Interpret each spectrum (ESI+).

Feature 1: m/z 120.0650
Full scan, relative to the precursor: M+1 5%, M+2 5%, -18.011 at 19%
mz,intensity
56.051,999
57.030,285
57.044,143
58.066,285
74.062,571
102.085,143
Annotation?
Best ion formula, uncertain: C4H10NO3+. This spectrum alone may not be enough to confirm it. Much of the strong signal is not assigned to this ion. RT = 421 s

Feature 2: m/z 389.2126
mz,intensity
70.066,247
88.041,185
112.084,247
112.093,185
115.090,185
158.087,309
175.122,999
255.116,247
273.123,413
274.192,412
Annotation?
Fragments with one fitting formula: 88.041 C3H6NO2+, 70.066 C4H8N+. RT = 417 s

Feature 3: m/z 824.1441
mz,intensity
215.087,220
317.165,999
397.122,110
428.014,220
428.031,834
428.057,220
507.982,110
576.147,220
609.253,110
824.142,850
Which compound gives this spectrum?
Likely Propionyl-CoA, CCC(=O)SCCNC(=O)CCNC(=O)C(O)C(C)(C)COP(=O)(O)OP(=O)(O)OCC1OC(n2cnc3c(N)ncnc32)C(O)C1OP(=O)(O)O (C24H40N7O17P3S, [M+H]+). Likely class: Fatty Acyls. Confidence 0.81. The spectrum may be mixed. RT = 422 s.
Chance of each structure for C24H40N7O17P3S [M+H]+: Propionyl-CoA, CCC(=O)SCCNC(=O)CCNC(=O)C(O)C(C)(C)COP(=O)(O)OP(=O)(O)OCC1OC(n2cnc3c(N)ncnc32)C(O)C1OP(=O)(O)O, p=81%; CC(=O)CSCCNC(=O)CCNC(=O)C(O)C(C)(C)COP(=O)(O)OP(=O)(O)OCC1OC(n2cnc3c(N)ncnc32)C(O)C1OP(=O)(O)O, p=7%; not listed, p=12%

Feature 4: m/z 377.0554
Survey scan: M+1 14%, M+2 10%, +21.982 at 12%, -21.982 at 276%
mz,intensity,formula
152.033,89,
167.045,177,C7H7N2O3+
199.021,89,
201.036,312,
233.008,447,
256.991,89,
274.032,214,C9H12N3O3S2+
275.019,89,
320.037,406,
377.054,999,C10H18N4NaO6S2+ precursor
Best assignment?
Tentatively Cys-Gly disulfide, NC(CSSCC(N)C(=O)NCC(=O)O)C(=O)NCC(=O)O or a related isomer (C10H18N4O6S2, [M+Na]+). Likely class: Carboxylic acids and derivatives. Another ion of the same compound would help confirm this. Confidence 0.69. RT = 416 s

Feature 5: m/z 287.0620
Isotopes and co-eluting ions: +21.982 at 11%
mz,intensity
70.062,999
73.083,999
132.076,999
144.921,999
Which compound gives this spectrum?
Best ion formula, uncertain: C9H16KN2O6+. Another ion of the same compound would help confirm this. RT = 423 s

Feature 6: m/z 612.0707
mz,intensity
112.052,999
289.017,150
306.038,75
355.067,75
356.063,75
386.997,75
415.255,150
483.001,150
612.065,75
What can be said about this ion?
Ranked ion formulas (unconfirmed): C31H18NO13+ (88% of fragment height); C31H19NO11P+ (88% of fragment height). The spectrum may be mixed. RT = 417 s

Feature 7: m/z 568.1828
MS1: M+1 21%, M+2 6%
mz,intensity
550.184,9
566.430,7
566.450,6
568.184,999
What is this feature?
Best ion formula, uncertain: C20H35NNaO16+. Another ion of the same compound would help confirm this. RT = 420 s

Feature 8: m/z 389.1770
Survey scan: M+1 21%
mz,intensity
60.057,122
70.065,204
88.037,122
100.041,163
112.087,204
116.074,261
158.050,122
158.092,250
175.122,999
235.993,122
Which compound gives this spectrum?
Fragments with one fitting formula: 70.065 C4H8N+. RT = 418 s

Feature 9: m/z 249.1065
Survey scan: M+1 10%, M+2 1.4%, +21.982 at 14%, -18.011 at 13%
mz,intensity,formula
56.049,180,C3H6N+
74.058,532,
84.043,999,C4H6NO+
100.023,36,
102.053,299,
112.075,37,
120.063,154,
130.049,77,C5H8NO3+
140.068,88,
186.078,81,
Which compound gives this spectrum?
Best ion formula, uncertain: C9H17N2O6+. Another ion of the same compound would help confirm this. Confidence 0.64. RT = 421 s

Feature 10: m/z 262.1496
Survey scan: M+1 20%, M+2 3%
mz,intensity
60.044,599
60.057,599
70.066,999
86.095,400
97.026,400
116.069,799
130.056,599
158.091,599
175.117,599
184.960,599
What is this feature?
Fragments with one fitting formula: 116.069 C5H10NO2+, 70.066 C4H8N+, 60.044 C2H6NO+. RT = 422 s

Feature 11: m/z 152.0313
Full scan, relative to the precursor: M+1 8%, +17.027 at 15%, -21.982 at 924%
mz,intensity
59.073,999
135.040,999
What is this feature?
Composition C5H7NNaO3+; not identified further. Another ion of the same compound would help confirm this. Much of the strong signal is not assigned to this ion. RT = 424 s

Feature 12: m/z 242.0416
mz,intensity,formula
88.038,999,C3H6NO2+
102.047,500,
What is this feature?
Composition C6H13NO7P+; not identified further. Another ion of the same compound would help confirm this. Confidence 0.96. RT = 421 s

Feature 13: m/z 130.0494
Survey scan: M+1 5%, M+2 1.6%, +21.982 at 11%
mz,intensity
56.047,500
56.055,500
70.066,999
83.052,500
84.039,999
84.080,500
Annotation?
Likely formula C5H7NO3 ([M+H]+, ion C5H8NO3+). Much of the strong signal is not assigned to this ion. RT = 425 s

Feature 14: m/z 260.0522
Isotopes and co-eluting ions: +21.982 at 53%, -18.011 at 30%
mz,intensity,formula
42.034,56,C2H4N+
57.035,56,C3H5O+
60.045,56,C2H6NO+
70.027,240,
70.067,112,
84.042,42,
88.039,868,C3H6NO2+
98.983,999,H4O4P+
106.046,42,
173.022,56,C3H10O6P+ (C3H5NO2 lost)
Best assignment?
Tentatively glycero-3-phosphoserine, NC(COP(=O)(O)OCC(O)CO)C(=O)O (C6H14NO8P, [M+H]+). Likely class: Glycerophospholipids. Confidence 0.62. RT = 420 s.
Chance of each structure for C6H14NO8P [M+H]+: glycero-3-phosphoserine, NC(COP(=O)(O)OCC(O)CO)C(=O)O, p=62%; NC(COP(=O)(O)OC(CO)CO)C(=O)O, p=6%; not listed, p=32%

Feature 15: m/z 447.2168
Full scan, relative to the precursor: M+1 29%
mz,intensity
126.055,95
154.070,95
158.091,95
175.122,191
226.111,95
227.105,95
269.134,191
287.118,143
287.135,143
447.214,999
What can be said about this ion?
Unknown. RT = 421 s

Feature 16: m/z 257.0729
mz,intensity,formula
70.065,999,C4H8N+
110.073,999,
110.080,500,
112.107,500,
147.069,500,
211.108,500,
Identity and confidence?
Likely formula C8H14N2O6 ([M+Na]+, ion C8H14N2NaO6+). Likely class: Carboxylic acids and derivatives. Another ion of the same compound would help confirm this. Confidence 0.88. The spectrum may be mixed. RT = 424 s

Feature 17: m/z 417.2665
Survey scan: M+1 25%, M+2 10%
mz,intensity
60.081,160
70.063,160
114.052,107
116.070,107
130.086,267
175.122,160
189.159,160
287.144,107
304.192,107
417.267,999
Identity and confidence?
Fragments with one fitting formula: 116.070 C5H10NO2+, 60.081 C3H10N+. RT = 422 s

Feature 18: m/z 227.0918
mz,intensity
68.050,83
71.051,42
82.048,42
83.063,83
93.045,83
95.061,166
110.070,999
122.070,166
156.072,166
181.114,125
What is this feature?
Fragments with one fitting formula: 95.061 C5H7N2+, 68.050 C4H6N+. Ranked ion formulas (unconfirmed): C12H11N4O+ (51% of fragment height). RT = 424 s

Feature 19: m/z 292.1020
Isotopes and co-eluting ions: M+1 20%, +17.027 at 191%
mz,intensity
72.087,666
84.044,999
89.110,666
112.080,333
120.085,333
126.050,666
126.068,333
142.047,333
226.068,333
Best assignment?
Best ion formula, uncertain: C11H18NO8+. Another ion of the same compound would help confirm this. Much of the strong signal is not assigned to this ion. RT = 417 s

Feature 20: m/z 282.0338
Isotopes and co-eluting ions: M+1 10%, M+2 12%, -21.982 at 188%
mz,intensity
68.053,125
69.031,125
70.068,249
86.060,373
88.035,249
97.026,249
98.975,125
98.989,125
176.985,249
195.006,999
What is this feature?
Composition C6H14NNaO8P+; not identified further. Another ion of the same compound would help confirm this. RT = 420 s

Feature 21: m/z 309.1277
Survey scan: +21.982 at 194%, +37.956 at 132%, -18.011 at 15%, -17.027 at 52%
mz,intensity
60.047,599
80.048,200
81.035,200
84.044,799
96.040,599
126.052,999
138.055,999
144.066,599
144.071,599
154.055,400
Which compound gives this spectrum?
Likely formula C11H20N2O8 ([M+H]+, ion C11H21N2O8+). RT = 417 s

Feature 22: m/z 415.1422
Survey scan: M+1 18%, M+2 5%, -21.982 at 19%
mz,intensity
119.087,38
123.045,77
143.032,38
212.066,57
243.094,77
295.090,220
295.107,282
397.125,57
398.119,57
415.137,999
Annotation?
Ranked ion formulas (unconfirmed): C20H23N4O4S+ (91% of fragment height). The first would be C20H22N4O4S as [M+H]+. Under C20H23N4O4S+: fragments: 398.119 C20H20N3O4S+, 295.107 C17H15N2O3+, 295.090 C17H15N2OS+, 243.094 C14H15N2S+, 212.066 C8H10N3O4+, 119.087 C6H15S+. RT = 416 s

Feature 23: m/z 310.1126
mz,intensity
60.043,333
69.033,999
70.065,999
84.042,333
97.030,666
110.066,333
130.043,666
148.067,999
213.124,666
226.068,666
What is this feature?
Best ion formula, uncertain: C11H20NO9+. A better scan would help confirm this. RT = 417 s

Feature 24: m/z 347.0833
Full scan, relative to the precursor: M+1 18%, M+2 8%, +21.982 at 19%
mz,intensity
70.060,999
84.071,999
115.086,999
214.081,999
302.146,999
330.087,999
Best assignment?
Best ion formula, uncertain: C11H20KN2O8+. Another ion of the same compound would help confirm this. RT = 418 s

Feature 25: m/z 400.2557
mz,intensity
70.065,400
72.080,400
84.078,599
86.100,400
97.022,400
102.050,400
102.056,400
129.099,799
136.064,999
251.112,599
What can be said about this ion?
Fragments with one fitting formula: 102.056 C4H8NO2+, 72.080 C4H10N+, 70.065 C4H8N+. RT = 420 s

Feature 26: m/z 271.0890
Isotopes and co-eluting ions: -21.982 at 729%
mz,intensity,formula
56.054,200,
74.062,999,
84.044,599,C4H6NO+
84.052,200,
102.056,200,C4H8NO2+
110.067,200,
124.037,400,C4H7NNaO2+
142.047,799,C4H9NNaO3+
152.024,400,
152.031,400,C5H7NNaO3+
Annotation?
Best ion formula, uncertain: C9H16N2NaO6+. Confidence 0.51. RT = 421 s.
Chance of each structure for C9H16N2O6 [M+Na]+: gamma-glutamylthreonine, CC(O)C(NC(=O)CCC(N)C(=O)O)C(=O)O, p=49%; not listed, p=51%

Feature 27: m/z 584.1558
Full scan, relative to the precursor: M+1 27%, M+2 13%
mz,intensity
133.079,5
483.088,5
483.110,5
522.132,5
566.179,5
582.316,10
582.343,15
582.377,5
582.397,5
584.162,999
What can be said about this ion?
Best ion formula, uncertain: C20H35KNO16+. Another ion of the same compound would help confirm this. RT = 421 s

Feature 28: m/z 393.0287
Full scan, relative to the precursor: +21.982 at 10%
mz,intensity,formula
72.080,81,C4H10N+
84.043,242,
110.022,161,
126.055,999,C6H8NO2+
138.061,242,
156.027,242,
173.057,242,
186.078,161,
190.086,161,
204.078,161,
Annotation?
Tentatively Cys-Gly disulfide, NC(CSSCC(N)C(=O)NCC(=O)O)C(=O)NCC(=O)O or a related isomer (C10H18N4O6S2, [M+K]+). Likely class: Carboxylic acids and derivatives. Another ion of the same compound would help confirm this. Confidence 0.64. RT = 416 s

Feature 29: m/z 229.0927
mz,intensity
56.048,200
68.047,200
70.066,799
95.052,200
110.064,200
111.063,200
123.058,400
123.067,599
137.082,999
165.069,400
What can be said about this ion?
Fragments with one fitting formula: 70.066 C4H8N+. Ranked ion formulas (unconfirmed): C8H13N4O4+ (53% of fragment height). RT = 422 s

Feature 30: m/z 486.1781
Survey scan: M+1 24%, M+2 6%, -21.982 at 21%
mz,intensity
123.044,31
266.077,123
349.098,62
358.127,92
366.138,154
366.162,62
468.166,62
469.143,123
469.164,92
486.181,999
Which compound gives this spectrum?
Precursor loses H2O to 468.166. RT = 422 s

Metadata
Species: Homo sapiens
Acquired on: ABI Sciex 6600 TripleTOF
Sample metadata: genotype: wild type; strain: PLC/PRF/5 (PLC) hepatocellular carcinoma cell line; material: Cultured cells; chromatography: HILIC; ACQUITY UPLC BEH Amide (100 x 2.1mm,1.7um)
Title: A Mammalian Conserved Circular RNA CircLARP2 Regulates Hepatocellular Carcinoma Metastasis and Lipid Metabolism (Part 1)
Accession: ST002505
